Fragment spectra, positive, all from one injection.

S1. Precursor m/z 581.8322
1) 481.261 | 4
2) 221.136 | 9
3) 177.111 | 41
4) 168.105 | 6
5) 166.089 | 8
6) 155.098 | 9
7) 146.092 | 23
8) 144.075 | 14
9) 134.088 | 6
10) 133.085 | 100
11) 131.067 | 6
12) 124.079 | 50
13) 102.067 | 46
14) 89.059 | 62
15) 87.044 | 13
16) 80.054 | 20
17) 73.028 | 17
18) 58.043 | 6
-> Low-mass fragments fit 144.075 C5H10N3O2+, 89.059 C4H9O2+, 87.044 C4H7O2+, 73.028 C3H5O2+. Formula: undetermined. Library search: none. RT 289 s.

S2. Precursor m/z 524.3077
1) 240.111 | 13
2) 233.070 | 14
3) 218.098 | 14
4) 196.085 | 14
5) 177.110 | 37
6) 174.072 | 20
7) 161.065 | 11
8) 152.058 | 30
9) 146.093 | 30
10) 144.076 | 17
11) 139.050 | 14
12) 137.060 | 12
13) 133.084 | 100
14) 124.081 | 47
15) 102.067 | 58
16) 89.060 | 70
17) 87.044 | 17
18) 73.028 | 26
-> Low-mass fragments fit 89.060 C4H9O2+, 87.044 C4H7O2+, 73.028 C3H5O2+. Formula: undetermined. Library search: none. RT 295 s.

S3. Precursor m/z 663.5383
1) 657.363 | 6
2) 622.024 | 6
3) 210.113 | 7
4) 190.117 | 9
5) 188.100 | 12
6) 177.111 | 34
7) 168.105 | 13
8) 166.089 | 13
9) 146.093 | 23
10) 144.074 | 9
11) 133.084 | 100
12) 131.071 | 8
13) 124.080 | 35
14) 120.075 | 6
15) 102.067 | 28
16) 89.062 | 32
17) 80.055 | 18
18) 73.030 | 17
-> Ion formula probably C37H75O9+. RT 300 s.

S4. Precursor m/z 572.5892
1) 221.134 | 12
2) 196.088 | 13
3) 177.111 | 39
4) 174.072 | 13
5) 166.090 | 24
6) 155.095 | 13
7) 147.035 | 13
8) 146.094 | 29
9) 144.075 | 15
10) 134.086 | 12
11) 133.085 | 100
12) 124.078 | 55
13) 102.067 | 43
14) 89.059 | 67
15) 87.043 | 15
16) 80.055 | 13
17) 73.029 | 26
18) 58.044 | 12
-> Low-mass fragments fit 144.075 C5H10N3O2+, 89.059 C4H9O2+, 87.043 C4H7O2+, 73.029 C3H5O2+. Formula: undetermined. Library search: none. RT 298 s.

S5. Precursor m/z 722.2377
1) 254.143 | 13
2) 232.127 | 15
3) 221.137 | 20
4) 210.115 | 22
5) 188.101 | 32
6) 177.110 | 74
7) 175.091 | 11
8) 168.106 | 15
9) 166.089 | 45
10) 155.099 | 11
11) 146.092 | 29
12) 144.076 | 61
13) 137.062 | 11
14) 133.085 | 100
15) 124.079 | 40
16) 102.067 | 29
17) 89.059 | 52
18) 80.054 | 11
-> Low-mass fragments fit 89.059 C4H9O2+. Formula: undetermined. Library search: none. RT 296 s.

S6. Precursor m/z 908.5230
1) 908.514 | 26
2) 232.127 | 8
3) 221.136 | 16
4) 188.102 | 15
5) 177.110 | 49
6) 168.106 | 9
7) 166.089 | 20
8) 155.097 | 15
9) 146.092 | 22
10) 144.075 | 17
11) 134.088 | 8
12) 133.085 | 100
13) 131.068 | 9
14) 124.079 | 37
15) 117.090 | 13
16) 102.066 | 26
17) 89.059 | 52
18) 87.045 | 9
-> Low-mass fragments fit 144.075 C5H10N3O2+, 89.059 C4H9O2+. Formula: undetermined. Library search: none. RT 291 s.

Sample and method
Organism or sample type: Homo sapiens
Mass spectrometer: impact
Study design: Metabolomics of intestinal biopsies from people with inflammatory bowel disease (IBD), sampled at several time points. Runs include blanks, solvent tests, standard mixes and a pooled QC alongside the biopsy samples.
Material: intestinal biopsy
Clinical group: inflammatory bowel disease
Tags: IBD, Biopsy, GNPS, metabolomics
Accession: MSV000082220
